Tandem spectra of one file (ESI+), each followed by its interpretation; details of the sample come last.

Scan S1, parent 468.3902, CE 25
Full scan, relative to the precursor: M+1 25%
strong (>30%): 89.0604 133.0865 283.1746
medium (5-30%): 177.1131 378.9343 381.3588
Ion C24H54NO7+, likely [M+NH4]+ of C24H50O7; structure open. Estimated probability 0.88. RT = 1225 s.
Structure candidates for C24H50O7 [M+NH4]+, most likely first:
- Hexaethylene glycol monododecyl ether, CCCCCCCCCCCCOCCOCCOCCOCCOCCOCCO (15%)
- CCCCCCCCCCC(C)OCCOCCOCCOCCOCCOCCO (in silico) (5%)
- CCCCCCCC(CCCC)OCCOCCOCCOCCOCCOCCO (4%)
- other (76%)

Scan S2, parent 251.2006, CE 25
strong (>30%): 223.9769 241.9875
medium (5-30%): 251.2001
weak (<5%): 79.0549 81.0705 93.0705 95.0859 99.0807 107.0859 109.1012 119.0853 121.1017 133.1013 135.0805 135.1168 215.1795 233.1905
Ion formula probably C16H27O2+. A better scan would help confirm this. Some main peaks are unassigned, so the spectrum may be mixed. The spectrum may be mixed. RT = 1226 s

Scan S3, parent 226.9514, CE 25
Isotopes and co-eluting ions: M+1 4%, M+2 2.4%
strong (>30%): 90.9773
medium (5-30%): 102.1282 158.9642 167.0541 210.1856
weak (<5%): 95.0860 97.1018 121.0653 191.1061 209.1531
Reads as salt cluster ion (C3HO4F3Na3+). Estimated probability 0.97. RT = 1226 s

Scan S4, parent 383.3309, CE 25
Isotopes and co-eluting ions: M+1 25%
strong (>30%): 383.3309 [C27H43O+ (precursor)]
weak (<5%): 81.0704 [C6H9+] 85.0871 95.0857 [C7H11+] 239.7932
Ion formula probably C27H43O+. Likely class: Steroids and steroid derivatives. Estimated probability 0.88. RT = 1227 s.
Structure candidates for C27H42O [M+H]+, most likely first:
- 3,5-cholestadien-7-one, CC(C)CCCC(C)C1CCC2C3C(=O)C=C4C=CCCC4(C)C3CCC12C (45%)
- CC(C)CCCC(C)C1CCC2C3C(C=O)=C4C=CCCC4(C)C3CCC12C (6%)
- other (49%)

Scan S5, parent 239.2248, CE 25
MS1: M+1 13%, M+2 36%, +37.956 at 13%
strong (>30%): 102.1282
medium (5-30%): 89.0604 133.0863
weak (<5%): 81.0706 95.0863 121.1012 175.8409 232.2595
Low-mass fragments fit 102.1282 C6H16N+. RT = 1227 s

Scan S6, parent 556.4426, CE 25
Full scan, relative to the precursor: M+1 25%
strong (>30%): 89.0605 [C4H9O2+] 133.0863 [C6H13O3+] 177.1128 [C8H17O4+] 226.9513 371.2284 [C16H35O9+]
medium (5-30%): 89.0649 94.0092 203.9869 461.3423
[M+NH4]+ of C28H58O9; probably Octaethylene glycol monododecyl ether, CCCCCCCCCCCCOCCOCCOCCOCCOCCOCCOCCOCCO or a near isomer. Likely class: Organooxygen compounds. Estimated probability 0.73. RT = 1227 s.
Structure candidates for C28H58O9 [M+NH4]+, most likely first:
- Octaethylene glycol monododecyl ether, CCCCCCCCCCCCOCCOCCOCCOCCOCCOCCOCCOCCO (73%)
- other (27%)

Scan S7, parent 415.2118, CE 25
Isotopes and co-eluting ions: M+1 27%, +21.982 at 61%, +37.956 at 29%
strong (>30%): 119.0859 [C9H11+]
weak (<5%): 95.0338 163.1436 372.1215
Ion formula probably C24H31O6+. Estimated probability 0.88. RT = 1227 s.
Structure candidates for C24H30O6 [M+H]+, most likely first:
- Dimethyldibenzylidene sorbitol, Cc1ccc(C2OC3COC(c4ccc(C)c(C)c4)OC3C(C(O)CO)O2)cc1C (28%)
- CCc1ccc(C2OC3COC(c4ccc(CC)cc4)OC3C(C(O)CO)O2)cc1 (9%)
- other (63%)

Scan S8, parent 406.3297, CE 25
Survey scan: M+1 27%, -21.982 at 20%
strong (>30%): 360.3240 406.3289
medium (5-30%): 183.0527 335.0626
Ion formula probably C23H45NNaO3+. RT = 1228 s

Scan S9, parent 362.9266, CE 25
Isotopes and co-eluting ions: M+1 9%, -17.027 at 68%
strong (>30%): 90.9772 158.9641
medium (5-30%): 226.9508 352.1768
Likely inorganic or metal-containing ion. Estimated probability 0.80. RT = 1229 s

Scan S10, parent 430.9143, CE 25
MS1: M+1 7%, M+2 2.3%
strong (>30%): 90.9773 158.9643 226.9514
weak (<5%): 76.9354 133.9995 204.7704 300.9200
Likely inorganic or metal-containing ion. Estimated probability 0.80. RT = 1229 s

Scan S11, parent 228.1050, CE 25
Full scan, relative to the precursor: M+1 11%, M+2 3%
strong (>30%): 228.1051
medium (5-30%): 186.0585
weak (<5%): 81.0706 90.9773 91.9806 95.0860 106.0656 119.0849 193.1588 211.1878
Losses from the precursor: C3H6 to 186.0585. Low-mass fragments fit 106.0656 C7H8N+, 95.0860 C7H11+, 81.0706 C6H9+. RT = 1230 s

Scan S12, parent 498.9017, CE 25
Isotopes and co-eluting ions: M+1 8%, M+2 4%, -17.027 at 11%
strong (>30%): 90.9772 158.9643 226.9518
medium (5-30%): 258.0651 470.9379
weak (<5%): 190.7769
Reads as salt cluster ion (C7H3O10F6Na6+). Estimated probability 0.96. RT = 1230 s

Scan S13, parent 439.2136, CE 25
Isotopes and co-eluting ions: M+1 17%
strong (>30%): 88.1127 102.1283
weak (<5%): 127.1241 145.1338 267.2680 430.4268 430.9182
Low-mass fragments fit 102.1283 C6H16N+, 88.1127 C5H14N+. Formula candidates: C27H27N4O2+ (62% of fragment height). RT = 1231 s

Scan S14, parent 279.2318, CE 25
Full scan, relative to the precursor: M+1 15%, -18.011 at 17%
strong (>30%): 261.2209 279.2329 [C18H31O2+ (precursor)]
medium (5-30%): 81.0704 [C6H9+] 85.1017 [C6H13+] 95.0858 [C7H11+] 109.1015 [C8H13+] 121.1015 [C9H13+] 141.1277 [C9H17O+] 149.0231 243.2110 [C18H27+ (loss of 2 H2O)]
The ion is C18H31O2+. Likely class: Fatty Acyls. Estimated probability 1.00. RT = 1232 s

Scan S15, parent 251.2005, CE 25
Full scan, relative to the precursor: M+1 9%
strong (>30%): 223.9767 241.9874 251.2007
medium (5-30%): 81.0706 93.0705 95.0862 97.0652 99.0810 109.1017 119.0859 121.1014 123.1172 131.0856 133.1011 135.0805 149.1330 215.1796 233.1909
The ion is C16H27O2+. RT = 1235 s

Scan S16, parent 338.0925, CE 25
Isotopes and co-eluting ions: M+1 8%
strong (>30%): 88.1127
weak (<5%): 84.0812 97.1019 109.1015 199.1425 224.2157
Low-mass fragments fit 88.1127 C5H14N+. RT = 1236 s

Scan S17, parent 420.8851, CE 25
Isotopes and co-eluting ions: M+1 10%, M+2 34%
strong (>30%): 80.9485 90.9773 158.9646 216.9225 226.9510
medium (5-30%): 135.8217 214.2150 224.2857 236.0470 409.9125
Likely inorganic or metal-containing ion. Estimated probability 0.80. RT = 1236 s

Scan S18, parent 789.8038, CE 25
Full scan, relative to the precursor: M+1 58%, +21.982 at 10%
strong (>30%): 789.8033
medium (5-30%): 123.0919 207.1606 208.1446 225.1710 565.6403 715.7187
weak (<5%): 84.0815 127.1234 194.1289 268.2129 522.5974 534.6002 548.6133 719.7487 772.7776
Low-mass fragments fit 127.1234 C7H15N2+, 123.0919 C7H11N2+, 84.0815 C5H10N+. Commonly read as 84.0815 (lysine or pipecolate immonium), though other structures fit. RT = 1237 s

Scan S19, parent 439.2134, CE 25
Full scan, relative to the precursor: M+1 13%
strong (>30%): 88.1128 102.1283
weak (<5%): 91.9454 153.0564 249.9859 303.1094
Low-mass fragments fit 102.1283 C6H16N+, 88.1128 C5H14N+. RT = 1237 s

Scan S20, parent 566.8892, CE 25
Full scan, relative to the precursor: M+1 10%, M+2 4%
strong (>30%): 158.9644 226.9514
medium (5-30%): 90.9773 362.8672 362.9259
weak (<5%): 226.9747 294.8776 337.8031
Likely inorganic or metal-containing ion. Estimated probability 0.80. RT = 1238 s

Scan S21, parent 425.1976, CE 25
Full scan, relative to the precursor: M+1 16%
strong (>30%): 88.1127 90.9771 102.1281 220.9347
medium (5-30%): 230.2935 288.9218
Low-mass fragments fit 102.1281 C6H16N+, 88.1127 C5H14N+. RT = 1238 s

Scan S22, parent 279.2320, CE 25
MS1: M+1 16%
strong (>30%): 81.0705 [C6H9+] 121.1012 [C9H13+] 149.0231 243.2105 279.2321 [C18H31O2+ (precursor)]
medium (5-30%): 80.9486 93.0705 [C7H9+] 95.0858 [C7H11+] 107.0859 [C8H11+] 109.1018 [C8H13+] 131.0513 133.1012 [C10H13+] 137.0958 [C9H13O+] 139.1122 [C9H15O+] 141.1272 [C9H17O+] 164.9204 187.8838 261.2209
The ion is C18H31O2+. Estimated probability 0.98. RT = 1240 s

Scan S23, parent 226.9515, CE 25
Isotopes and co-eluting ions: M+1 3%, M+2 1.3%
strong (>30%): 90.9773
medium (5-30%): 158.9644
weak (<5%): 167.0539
Reads as salt cluster ion (C3HO4F3Na3+). Estimated probability 0.97. RT = 1240 s

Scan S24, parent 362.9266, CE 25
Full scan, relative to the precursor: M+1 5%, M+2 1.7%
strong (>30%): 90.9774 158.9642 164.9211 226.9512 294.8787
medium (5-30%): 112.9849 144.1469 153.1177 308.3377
Likely inorganic or metal-containing ion. Estimated probability 0.80. RT = 1242 s

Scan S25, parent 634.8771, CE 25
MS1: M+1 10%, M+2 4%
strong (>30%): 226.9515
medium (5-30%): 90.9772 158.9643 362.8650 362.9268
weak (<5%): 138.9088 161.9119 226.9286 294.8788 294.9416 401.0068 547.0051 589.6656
Likely inorganic or metal-containing ion. Estimated probability 0.80. RT = 1242 s

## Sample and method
MS platform: Thermo Q Exactive Orbitrap
Sample: method: positive ion mode; run type: pooled QC; material: Renal cancer cells (RCC4); chromatography: Reversed phase; ACQUITY UPLC CSH C18 (150 x 2.1mm,1.7um); sample source: Renal cancer cells (RCC4) Factor Value[Ion
Title: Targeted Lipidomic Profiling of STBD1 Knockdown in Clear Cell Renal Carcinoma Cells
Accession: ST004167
